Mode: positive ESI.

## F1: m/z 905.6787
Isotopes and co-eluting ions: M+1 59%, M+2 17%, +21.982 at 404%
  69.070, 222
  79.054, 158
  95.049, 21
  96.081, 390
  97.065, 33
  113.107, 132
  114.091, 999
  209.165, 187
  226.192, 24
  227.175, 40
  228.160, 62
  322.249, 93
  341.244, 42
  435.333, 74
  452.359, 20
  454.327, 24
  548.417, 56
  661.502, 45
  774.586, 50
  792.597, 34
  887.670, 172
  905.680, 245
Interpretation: Losses from the precursor: H2O to 887.670. By mass alone: 114.091 C6H12NO+, 113.107 C6H13N2+, 96.081 C6H10N+, 79.054 C6H7+, 69.070 C5H9+. Observed at 6.9 min. Energy setting: 60.

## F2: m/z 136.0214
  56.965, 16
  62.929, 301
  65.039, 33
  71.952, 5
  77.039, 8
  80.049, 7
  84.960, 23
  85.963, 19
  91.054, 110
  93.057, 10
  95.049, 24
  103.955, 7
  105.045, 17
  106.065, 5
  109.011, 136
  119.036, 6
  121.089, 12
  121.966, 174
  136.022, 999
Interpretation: Tentative composition C7H6NS+. The spectrum may be mixed. Observed at 6.8 min. Energy setting: 60.

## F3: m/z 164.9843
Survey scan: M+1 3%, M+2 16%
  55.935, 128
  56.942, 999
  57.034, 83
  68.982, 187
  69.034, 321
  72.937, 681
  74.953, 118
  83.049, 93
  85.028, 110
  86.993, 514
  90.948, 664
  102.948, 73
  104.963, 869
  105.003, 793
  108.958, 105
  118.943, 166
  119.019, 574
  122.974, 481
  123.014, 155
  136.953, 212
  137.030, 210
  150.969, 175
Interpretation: Likely inorganic or metal-containing ion. Confidence 0.80. Observed at 6.8 min. Energy setting: 60.

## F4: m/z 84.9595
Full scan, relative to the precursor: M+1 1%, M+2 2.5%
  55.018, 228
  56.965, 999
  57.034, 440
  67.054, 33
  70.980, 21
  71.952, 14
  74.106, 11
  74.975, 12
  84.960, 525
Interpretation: Likely inorganic or metal-containing ion. Confidence 0.80. Observed at 6.8 min. Energy setting: 60.

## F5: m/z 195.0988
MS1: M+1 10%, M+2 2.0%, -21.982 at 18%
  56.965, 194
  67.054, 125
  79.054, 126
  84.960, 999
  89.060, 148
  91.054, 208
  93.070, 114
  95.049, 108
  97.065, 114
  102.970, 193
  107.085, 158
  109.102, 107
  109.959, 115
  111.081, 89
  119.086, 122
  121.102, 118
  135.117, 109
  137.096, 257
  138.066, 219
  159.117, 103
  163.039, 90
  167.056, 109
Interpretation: By mass alone: 138.066 C6H8N3O+, 111.081 C7H11O+, 109.102 C8H13+, 97.065 C6H9O+, 89.060 C4H9O2+, 67.054 C5H7+. Observed at 6.8 min. Energy setting: 60.

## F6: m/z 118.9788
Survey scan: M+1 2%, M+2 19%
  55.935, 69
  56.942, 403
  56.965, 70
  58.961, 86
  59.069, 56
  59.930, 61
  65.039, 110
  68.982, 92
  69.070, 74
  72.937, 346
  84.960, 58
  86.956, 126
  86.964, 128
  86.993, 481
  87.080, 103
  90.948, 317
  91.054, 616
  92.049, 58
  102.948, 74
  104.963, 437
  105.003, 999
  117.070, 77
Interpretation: Losses from the precursor: C2H4 to 90.948, C2H6O to 72.937. Observed at 6.8 min. Energy setting: 60.

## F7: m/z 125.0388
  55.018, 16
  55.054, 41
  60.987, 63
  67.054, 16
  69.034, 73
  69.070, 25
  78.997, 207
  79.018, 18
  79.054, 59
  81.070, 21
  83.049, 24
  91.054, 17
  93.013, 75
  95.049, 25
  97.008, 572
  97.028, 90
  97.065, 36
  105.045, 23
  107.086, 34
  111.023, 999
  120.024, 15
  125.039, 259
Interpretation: Probably not a sample metabolite as such: aluminium adduct ion, AlC2H10O4+. Confidence 0.86. Observed at 6.9 min. Energy setting: 60.

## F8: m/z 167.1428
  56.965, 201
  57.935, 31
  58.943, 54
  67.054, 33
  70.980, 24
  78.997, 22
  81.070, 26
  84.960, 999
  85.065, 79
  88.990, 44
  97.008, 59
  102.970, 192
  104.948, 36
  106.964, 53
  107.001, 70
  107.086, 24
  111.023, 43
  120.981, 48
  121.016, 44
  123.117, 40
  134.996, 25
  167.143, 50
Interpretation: Composition C11H19O+; not identified further. Another ion of the same compound would help confirm this. Much of the strong signal is not assigned to this ion. The spectrum may be mixed. Observed at 6.8 min. Energy setting: 60.

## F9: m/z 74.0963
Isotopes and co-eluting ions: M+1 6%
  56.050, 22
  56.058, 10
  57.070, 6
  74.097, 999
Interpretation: Composition C4H12N+; not identified further. Possibly formed in the source. Observed at 6.9 min. Energy setting: 60.

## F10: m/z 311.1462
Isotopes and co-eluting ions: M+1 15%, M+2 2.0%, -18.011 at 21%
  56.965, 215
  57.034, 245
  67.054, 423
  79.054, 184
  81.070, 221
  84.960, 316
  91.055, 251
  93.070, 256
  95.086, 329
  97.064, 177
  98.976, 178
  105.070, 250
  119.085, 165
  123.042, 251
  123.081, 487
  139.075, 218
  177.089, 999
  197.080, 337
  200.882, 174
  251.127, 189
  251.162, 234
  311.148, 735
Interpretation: Tentative composition C14H24NaO6+. Confidence 0.55. Observed at 6.9 min. Energy setting: 60.
Fragment ions: 311.148 C14H24NaO6+ precursor | 197.080 C8H14NaO4+ | 177.089 C9H14NaO2+ | 139.075 C8H11O2+ | 123.081 C8H11O+ | 123.042 C5H8NaO2+ | 119.085 C9H11+ | 105.070 C8H9+ | 97.064 C6H9O+ | 95.086 C7H11+ | 93.070 C7H9+ | 91.055 C7H7+ | 81.070 C6H9+ | 79.054 C6H7+ | 67.054 C5H7+ | 57.034 C3H5O+

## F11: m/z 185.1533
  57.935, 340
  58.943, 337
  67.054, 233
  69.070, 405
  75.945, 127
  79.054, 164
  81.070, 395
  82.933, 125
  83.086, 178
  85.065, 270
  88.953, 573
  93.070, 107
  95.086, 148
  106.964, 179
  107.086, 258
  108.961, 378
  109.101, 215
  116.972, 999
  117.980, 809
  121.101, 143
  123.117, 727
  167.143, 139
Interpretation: Likely formula C11H20O2 ([M+H]+, ion C11H21O2+). The spectrum may be mixed. Observed at 6.8 min. Energy setting: 60.

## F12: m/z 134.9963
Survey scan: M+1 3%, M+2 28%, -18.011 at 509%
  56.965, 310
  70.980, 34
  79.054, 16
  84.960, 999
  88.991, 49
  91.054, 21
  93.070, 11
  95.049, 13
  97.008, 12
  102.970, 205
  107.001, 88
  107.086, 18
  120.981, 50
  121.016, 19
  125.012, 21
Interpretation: Probably not a sample metabolite as such: calcium adduct ion, CaC2H7O4+. Confidence 0.78. Observed at 6.8 min. Energy setting: 60.

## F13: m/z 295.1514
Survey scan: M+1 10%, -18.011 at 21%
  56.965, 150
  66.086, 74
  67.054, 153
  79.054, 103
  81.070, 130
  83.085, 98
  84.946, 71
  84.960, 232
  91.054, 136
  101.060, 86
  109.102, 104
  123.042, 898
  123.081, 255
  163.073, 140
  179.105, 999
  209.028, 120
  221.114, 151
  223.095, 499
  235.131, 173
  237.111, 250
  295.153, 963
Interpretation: Tentative composition C14H24NaO5+. Another ion of the same compound would help confirm this. Confidence 0.72. Observed at 6.9 min. Energy setting: 60.
Fragment ions: 295.153 C14H24NaO5+ precursor | 237.111 C11H18NaO4+ loss of C3H6O | 235.131 C12H20NaO3+ loss of C2H4O2 | 223.095 C10H16NaO4+ loss of C4H8O | 179.105 C9H16NaO2+ | 163.073 C8H12NaO2+ | 123.081 C8H11O+ | 123.042 C5H8NaO2+ | 109.102 C8H13+ | 101.060 C5H9O2+ | 91.054 C7H7+ | 83.085 C6H11+ | 81.070 C6H9+ | 79.054 C6H7+ | 67.054 C5H7+

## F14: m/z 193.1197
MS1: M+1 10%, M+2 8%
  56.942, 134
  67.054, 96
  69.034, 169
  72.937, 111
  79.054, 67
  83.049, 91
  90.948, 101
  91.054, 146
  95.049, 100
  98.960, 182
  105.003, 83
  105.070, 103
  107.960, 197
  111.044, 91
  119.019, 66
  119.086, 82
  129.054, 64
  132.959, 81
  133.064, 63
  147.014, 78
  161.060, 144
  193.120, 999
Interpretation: Tentative composition C10H18NaO2+. Observed at 6.9 min. Energy setting: 60.

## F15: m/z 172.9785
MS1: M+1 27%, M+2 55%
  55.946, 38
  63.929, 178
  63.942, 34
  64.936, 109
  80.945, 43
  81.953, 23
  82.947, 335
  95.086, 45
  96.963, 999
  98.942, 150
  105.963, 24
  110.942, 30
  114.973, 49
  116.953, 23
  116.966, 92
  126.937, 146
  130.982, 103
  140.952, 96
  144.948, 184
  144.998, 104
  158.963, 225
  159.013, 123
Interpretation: Likely inorganic or metal-containing ion. Confidence 0.80. Observed at 6.8 min. Energy setting: 60.

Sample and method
Acquired on: Thermo Q Exactive Orbitrap
Run details: method: positive mode, data-dependent top5 MS2; run type: pooled QC; material: Plant; chromatography: Reversed phase; ACQUITY UPLC BEH C18 (100 x 2.1mm,1.7um)
Project: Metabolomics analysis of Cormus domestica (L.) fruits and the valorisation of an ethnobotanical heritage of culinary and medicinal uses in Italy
